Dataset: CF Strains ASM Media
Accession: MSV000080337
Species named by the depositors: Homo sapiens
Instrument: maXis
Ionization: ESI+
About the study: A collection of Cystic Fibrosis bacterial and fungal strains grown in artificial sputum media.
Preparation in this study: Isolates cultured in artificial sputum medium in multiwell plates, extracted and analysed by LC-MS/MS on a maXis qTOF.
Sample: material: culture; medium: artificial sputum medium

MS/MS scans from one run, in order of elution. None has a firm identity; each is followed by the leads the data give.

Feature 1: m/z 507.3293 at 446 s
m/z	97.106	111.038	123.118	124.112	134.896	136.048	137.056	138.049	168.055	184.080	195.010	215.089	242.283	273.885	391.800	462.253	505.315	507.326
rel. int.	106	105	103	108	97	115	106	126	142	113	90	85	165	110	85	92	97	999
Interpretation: Tentative composition C27H48NaO7+. This ion alone may not settle the call.

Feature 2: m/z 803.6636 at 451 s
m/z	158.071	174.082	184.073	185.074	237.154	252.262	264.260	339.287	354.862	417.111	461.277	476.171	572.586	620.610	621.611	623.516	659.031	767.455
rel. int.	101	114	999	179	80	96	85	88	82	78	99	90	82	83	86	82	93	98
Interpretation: Tentatively the lipid SM 40:1;O3 (C45H91N2O7P, [M+H]+).
Peaks: m/z 623.516 C33H72N2O6P+; m/z 620.610 C44H78N+; m/z 339.287 C21H39O3+; m/z 184.073 C5H15NO4P+

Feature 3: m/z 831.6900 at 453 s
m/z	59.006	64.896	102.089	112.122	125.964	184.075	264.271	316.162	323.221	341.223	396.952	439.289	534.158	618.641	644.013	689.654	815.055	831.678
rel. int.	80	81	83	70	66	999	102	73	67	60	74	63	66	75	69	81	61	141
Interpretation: Tentative composition C47H96N2O7P+. A better scan would help confirm this.
Peaks: m/z 323.221 C19H31O4+; m/z 184.075 C12H10NO+

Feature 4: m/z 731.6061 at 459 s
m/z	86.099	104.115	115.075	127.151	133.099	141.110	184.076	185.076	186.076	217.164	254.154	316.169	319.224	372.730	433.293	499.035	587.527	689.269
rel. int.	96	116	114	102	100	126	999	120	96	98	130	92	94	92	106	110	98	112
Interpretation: Tentative composition C41H84N2O6P+.
Peaks: m/z 184.076 C12H10NO+; m/z 115.075 C6H11O2+

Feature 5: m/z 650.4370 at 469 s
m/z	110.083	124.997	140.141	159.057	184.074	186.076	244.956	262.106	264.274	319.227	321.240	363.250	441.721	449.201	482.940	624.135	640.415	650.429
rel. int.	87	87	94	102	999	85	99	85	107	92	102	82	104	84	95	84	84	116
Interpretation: Tentatively the lipid PC 25:1;O (C33H64NO9P, [M+H]+).
Peaks: m/z 321.240 C20H33O3+; m/z 319.227 C20H31O3+; m/z 184.074 C5H15NO4P+

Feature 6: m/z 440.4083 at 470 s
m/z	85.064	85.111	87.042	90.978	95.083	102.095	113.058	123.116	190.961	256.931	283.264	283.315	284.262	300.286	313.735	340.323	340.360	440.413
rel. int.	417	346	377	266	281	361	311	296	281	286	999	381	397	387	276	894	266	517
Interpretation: Tentative composition C27H54NO3+. A better scan would help confirm this. Much of the strong signal is not assigned to this ion.

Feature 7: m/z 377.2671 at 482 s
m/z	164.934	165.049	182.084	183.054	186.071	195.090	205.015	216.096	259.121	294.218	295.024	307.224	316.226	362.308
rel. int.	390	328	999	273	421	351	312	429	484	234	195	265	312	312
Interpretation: Tentative composition C23H37O4+. A better scan would help confirm this. Much of the strong signal is not assigned to this ion.

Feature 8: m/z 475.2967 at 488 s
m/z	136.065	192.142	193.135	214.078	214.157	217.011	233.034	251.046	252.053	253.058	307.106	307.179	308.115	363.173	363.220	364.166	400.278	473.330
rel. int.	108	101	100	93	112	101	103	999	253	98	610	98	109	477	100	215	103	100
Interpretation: Tentative composition C28H44O4P+. A better scan would help confirm this.
Structure candidates for C28H43O4P [M+H]+, most likely first: CC(C)(C)CC(C)(C)c1ccc(OP(=O)(O)Oc2ccc(C(C)(C)CC(C)(C)C)cc2)cc1: 21%; bis(2,4-ditert-butylphenyl) hydrogen phosphate, CC(C)(C)c1ccc(OP(=O)(O)Oc2ccc(C(C)(C)C)cc2C(C)(C)C)c(C(C)(C)C)c1: 9%; bis(4-octylphenyl) hydrogen phosphate, CCCCCCCCc1ccc(OP(=O)(O)Oc2ccc(CCCCCCCC)cc2)cc1: 4%; none of these: 66%
Peaks: m/z 363.173 C20H28O4P+; m/z 251.046 C12H12O4P+

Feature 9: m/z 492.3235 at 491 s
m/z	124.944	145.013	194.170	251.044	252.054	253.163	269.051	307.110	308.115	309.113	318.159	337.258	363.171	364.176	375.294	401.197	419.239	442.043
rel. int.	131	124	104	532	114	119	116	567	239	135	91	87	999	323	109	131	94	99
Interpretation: Tentative composition C30H42N3O3+. A better scan would help confirm this.
Peaks: m/z 363.171 C22H23N2O3+; m/z 318.159 C20H20N3O+; m/z 307.110 C18H15N2O3+

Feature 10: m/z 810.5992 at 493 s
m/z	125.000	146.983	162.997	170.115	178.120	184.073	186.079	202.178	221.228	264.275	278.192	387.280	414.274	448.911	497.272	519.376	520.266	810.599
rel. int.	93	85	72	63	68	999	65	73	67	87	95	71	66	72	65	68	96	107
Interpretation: Likely the lipid PC 38:4 (C46H84NO8P, [M+H]+).
Peaks: m/z 810.599 precursor; m/z 278.192 C20H24N+; m/z 221.228 C16H29+; m/z 184.073 C5H15NO4P+; m/z 146.983 C4H4O4P+; m/z 125.000 C2H6O4P+

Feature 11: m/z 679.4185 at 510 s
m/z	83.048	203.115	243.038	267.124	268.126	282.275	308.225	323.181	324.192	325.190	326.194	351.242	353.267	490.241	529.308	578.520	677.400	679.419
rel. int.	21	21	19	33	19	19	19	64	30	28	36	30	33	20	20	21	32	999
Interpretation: Tentative composition C39H60NaO8+. This ion alone may not settle the call.

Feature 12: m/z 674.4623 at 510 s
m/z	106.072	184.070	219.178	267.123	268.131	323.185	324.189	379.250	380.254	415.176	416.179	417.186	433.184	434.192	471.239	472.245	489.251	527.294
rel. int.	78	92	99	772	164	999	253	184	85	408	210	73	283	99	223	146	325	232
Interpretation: Likely CC(C)(C)c1cc(CCC(=O)OCC(CO)(CO)COC(=O)CCc2cc(C(C)(C)C)c(O)c(C(C)(C)C)c2)cc(C(C)(C)C)c1O (C39H60O8, [M+NH4]+).
Structure candidates for C39H60O8 [M+NH4]+, most likely first: CC(C)(C)c1cc(CCC(=O)OCC(CO)(CO)COC(=O)CCc2cc(C(C)(C)C)c(O)c(C(C)(C)C)c2)cc(C(C)(C)C)c1O: 76%; none of these: 24%
Peaks: m/z 489.251 C27H37O8+; m/z 433.184 C23H29O8+; m/z 379.250 C22H35O5+; m/z 323.185 C18H27O5+; m/z 267.123 C14H19O5+

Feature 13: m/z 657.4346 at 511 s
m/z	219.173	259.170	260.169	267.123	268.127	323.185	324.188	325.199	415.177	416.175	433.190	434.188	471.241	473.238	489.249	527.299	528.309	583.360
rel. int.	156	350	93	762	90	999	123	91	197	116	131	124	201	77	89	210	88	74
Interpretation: Tentatively CC(C)(C)c1cc(CCC(=O)OCC(CO)(CO)COC(=O)CCc2cc(C(C)(C)C)c(O)c(C(C)(C)C)c2)cc(C(C)(C)C)c1O (C39H60O8, [M+H]+). Likely class: Benzene and substituted derivatives.
Structure candidates for C39H60O8 [M+H]+, most likely first: CC(C)(C)c1cc(CCC(=O)OCC(CO)(CO)COC(=O)CCc2cc(C(C)(C)C)c(O)c(C(C)(C)C)c2)cc(C(C)(C)C)c1O: 60%; CC(C)(C)c1cc(CCC(=O)OCC(C)(COC(=O)CCc2cc(C(C)(C)C)c(O)c(C(C)(C)C)c2)C(O)O)cc(C(C)(C)C)c1O: 7%; none of these: 33%
Peaks: m/z 583.360 C35H51O7+ (C4H10O lost); m/z 527.299 C31H43O7+; m/z 489.249 C27H37O8+; m/z 471.241 C27H35O7+; m/z 415.177 C23H27O7+; m/z 325.199 C18H29O5+; m/z 323.185 C18H27O5+; m/z 267.123 C14H19O5+; m/z 259.170 C17H23O2+; m/z 219.173 C15H23O+

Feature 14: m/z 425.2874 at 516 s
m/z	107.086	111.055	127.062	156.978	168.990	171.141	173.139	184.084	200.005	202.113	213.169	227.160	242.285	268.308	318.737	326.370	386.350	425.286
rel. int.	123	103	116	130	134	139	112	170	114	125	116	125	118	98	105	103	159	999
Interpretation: Tentative composition C22H42NaO6+. This ion alone may not settle the call.

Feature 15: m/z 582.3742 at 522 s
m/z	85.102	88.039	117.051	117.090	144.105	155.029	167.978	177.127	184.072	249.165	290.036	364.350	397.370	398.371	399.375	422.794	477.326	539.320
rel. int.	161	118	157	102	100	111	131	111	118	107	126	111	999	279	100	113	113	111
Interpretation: Tentatively the lipid PS O-22:0 (C28H56NO9P, [M+H]+).
Peaks: m/z 397.370 C25H49O3+; m/z 249.165 C19H21+; m/z 184.072 C5H15NO4P+; m/z 177.127 C12H17O+; m/z 117.090 C6H13O2+; m/z 88.039 C3H6NO2+; m/z 85.102 C6H13+

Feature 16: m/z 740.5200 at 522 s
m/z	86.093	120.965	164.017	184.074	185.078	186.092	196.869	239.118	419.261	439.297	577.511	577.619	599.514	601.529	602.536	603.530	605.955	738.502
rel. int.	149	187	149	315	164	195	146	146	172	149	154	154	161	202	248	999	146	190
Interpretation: Tentatively the lipid PE 34:1 (C39H76NO8P, [M+Na]+). A better scan would help confirm this.
Peaks: m/z 603.530 C37H72NaO4+; m/z 601.529 C36H74O4P+; m/z 186.092 C12H12NO+; m/z 185.078 C7H14NaO4+

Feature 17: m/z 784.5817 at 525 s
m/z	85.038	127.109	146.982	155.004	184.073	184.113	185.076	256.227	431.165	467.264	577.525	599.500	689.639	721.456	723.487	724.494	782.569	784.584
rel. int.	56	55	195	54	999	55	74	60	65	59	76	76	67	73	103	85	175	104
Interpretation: Ion C44H83NO8P+, likely [M+H]+ of C44H82NO8P; structure open. Likely class: Glycerophospholipids.
Peaks: m/z 784.584 precursor; m/z 599.500 C39H67O4+; m/z 256.227 C15H30NO2+; m/z 184.113 C13H14N+; m/z 184.073 C5H15NO4P+

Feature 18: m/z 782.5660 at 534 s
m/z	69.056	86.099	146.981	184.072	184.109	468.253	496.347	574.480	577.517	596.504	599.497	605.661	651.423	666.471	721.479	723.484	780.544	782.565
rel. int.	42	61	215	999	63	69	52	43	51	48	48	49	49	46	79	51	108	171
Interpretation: Likely the lipid PC 36:4 (C44H80NO8P, [M+H]+).
Peaks: m/z 782.565 precursor; m/z 577.517 C37H69O4+; m/z 468.253 C24H39NO6P+; m/z 184.109 C6H19NO3P+; m/z 184.072 C5H15NO4P+

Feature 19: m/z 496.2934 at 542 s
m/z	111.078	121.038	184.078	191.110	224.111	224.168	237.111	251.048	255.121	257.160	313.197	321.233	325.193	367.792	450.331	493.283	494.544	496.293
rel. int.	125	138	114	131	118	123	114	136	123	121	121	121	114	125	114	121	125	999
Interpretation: Tentative composition C28H44NNaO3P+. This ion alone may not settle the call.

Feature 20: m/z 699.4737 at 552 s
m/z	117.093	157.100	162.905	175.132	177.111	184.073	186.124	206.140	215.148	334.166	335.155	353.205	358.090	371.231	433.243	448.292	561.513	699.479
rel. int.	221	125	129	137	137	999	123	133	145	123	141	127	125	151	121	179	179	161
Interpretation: Tentative composition C37H68N2O8P+.
Peaks: m/z 433.243 C20H38N2O6P+; m/z 334.166 C18H24NO5+; m/z 206.140 C9H20NO4+; m/z 184.073 C5H15NO4P+; m/z 175.132 C9H19O3+

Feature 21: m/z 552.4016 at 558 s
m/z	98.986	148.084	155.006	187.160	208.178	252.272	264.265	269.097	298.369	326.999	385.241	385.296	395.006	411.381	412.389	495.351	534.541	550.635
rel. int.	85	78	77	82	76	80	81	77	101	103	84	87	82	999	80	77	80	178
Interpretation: Tentative composition C28H59NO7P+. Likely class: Glycerophospholipids.
Peaks: m/z 411.381 C26H51O3+

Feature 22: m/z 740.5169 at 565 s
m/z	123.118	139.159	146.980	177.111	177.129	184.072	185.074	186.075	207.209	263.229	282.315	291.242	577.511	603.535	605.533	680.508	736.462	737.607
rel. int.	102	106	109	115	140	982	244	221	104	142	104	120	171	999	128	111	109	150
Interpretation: Tentative composition C41H75NO8P+.
Peaks: m/z 603.535 C39H71O4+; m/z 282.315 C19H40N+; m/z 184.072 C5H15NO4P+; m/z 123.118 C9H15+

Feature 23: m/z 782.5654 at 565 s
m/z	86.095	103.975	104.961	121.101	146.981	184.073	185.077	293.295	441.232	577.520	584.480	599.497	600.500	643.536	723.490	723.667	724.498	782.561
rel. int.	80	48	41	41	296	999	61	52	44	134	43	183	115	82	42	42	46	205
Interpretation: Tentative composition C42H82NNaO8P+.
Peaks: m/z 782.561 precursor; m/z 723.490 C39H73NaO8P+ (C3H9N lost); m/z 643.536 C36H77NaO5P+; m/z 600.500 C36H67NNaO4+; m/z 146.981 C2H5NaO4P+; m/z 121.101 C9H13+

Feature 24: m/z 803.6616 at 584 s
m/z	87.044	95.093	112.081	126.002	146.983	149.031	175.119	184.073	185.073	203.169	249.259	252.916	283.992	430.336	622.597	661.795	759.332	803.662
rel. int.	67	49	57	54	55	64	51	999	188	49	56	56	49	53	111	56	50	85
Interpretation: Tentative composition C45H92N2O7P+.
Peaks: m/z 803.662 precursor; m/z 622.597 C43H76NO+; m/z 249.259 C18H33+; m/z 184.073 C5H15NO4P+; m/z 146.983 C4H4O4P+; m/z 87.044 C4H7O2+

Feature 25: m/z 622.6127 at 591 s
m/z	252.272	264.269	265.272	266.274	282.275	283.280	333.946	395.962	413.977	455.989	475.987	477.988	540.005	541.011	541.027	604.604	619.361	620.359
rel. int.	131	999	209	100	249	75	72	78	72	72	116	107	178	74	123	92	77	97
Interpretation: Ion C40H80NO3+, likely [M+H]+ of C40H79NO3; structure open.
